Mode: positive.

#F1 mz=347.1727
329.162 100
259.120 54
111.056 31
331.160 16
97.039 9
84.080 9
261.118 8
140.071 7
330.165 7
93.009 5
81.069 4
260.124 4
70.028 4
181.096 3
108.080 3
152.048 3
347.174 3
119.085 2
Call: Neutral losses: H2O to 329.162. Low-mass fragments fit 111.056 C5H7N2O+, 97.039 C4H5N2O+, 84.080 C5H10N+. Formula candidates: C17H23N4O4+, score 0.13. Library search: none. Elutes at 337 s.

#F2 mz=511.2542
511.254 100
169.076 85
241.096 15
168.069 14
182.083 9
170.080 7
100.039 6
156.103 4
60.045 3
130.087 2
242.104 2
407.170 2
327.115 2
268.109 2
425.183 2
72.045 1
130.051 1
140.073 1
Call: Low-mass fragments fit 156.103 C8H14NO2+, 100.039 C4H6NO2+. No formula scored well. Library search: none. Elutes at 340 s.

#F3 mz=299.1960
86.061 100 C4H8NO+
125.097 64 C8H13O+ (C7H14N2O3 lost)
140.071 27 C7H10NO2+ (C8H17NO2 lost)
142.122 21 C8H16NO+ (C7H11NO3 lost)
130.087 19 C6H12NO2+ (C9H15NO2 lost)
211.145 13 C11H19N2O2+ (C4H8O2 lost)
60.045 12 C2H6NO+
97.102 11 C7H13+
158.082 11 C7H12NO3+ (C8H15NO lost)
87.057 7 C3H7N2O+
71.051 7
126.101 5
Call: Best ion formula, uncertain: C15H27N2O4+. Confidence 0.66. Elutes at 344 s.

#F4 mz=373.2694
319.237 100 C19H31N2O2+ (3 H2O lost)
337.249 54 C19H33N2O3+ (2 H2O lost)
95.085 32 C7H11+
74.060 26 C3H8NO+
130.123 15 C7H16NO+
181.135 15 C10H17N2O+ (C9H20O4 lost)
199.145 11 C10H19N2O2+ (C9H18O3 lost)
320.243 10
355.259 7 C19H35N2O4+ (H2O lost)
226.143 7 C12H20NO3+ (C7H17NO2 lost)
208.133 7
338.255 7
87.054 6 C3H7N2O+
93.070 5 C7H9+
60.044 5 C2H6NO+
139.111 5 C9H15O+
88.075 5 C4H10NO+
125.070 5 C6H9N2O+
Call: Ion C19H37N2O5+, likely [M+H]+ of C19H36N2O5; structure open. Confidence 0.81. Elutes at 345 s.

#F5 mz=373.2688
319.237 100 C19H31N2O2+ (3 H2O lost)
337.248 55 C19H33N2O3+ (2 H2O lost)
95.086 20 C7H11+
74.060 19 C3H8NO+
130.123 17 C7H16NO+
320.241 12
199.146 11 C10H19N2O2+ (C9H18O3 lost)
338.252 9
226.143 7 C12H20NO3+ (C7H17NO2 lost)
125.071 7 C6H9N2O+
181.133 7 C10H17N2O+ (C9H20O4 lost)
355.260 7 C19H35N2O4+ (H2O lost)
139.112 6 C9H15O+
112.112 6 C7H14N+
208.134 5
87.055 5 C3H7N2O+
121.102 4 C9H13+
60.045 4
Call: Ion C19H37N2O5+, likely [M+H]+ of C19H36N2O5; structure open. Confidence 0.81. Elutes at 346 s.

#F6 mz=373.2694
319.237 100 C19H31N2O2+ (3 H2O lost)
337.249 59 C19H33N2O3+ (2 H2O lost)
95.085 26 C7H11+
74.060 22 C3H8NO+
130.122 15 C7H16NO+
199.145 13 C10H19N2O2+ (C9H18O3 lost)
320.242 11
181.133 11 C10H17N2O+ (C9H20O4 lost)
226.144 9 C12H20NO3+ (C7H17NO2 lost)
355.259 9 C19H35N2O4+ (H2O lost)
93.069 7 C7H9+
87.055 7 C3H7N2O+
113.096 7 C7H13O+
338.254 6
125.071 6 C6H9N2O+
105.067 5 C3H9N2O2+
112.113 5 C7H14N+
60.044 5 C2H6NO+
Call: Ion C19H37N2O5+, likely [M+H]+ of C19H36N2O5; structure open. Confidence 0.81. Elutes at 346 s.

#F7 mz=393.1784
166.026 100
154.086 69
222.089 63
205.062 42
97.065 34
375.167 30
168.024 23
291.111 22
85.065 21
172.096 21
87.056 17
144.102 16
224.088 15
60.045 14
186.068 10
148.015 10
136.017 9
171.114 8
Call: Neutral losses: H2O to 375.167. Low-mass fragments fit 87.056 C3H7N2O+, 60.045 C2H6NO+. Formula candidates: C15H29N4O6S+, score 0.17. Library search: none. Elutes at 347 s.

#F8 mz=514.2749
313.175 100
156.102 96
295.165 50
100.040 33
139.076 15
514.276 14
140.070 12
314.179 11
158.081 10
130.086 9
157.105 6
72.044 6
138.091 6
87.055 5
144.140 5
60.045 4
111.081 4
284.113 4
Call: Low-mass fragments fit 100.040 C4H6NO2+, 87.055 C3H7N2O+, 72.044 C3H6NO+. Formula candidates: C24H40N3O9+, score 0.11. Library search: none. Elutes at 347 s.

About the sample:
Source: Streptomyces coelicolor
Instrument: ESI-qQTOF Impact II
Study design: Streptomyces sp. BRA-346 produces epoxyketone peptide proteasome inhibitors at low yield. The epn/tmc gene cluster was cloned into the host Streptomyces coelicolor M1146, and extracts of the wild type, the recombinant and the host were compared by LC-MS/MS molecular networking.
Method: positive mode LC-MS/MS
Extract: ethyl acetate crude extract
Strain: M1146-epn/tmc
Genotype: heterologous expression of epn/tmc cluster
Medium: A1 medium
Data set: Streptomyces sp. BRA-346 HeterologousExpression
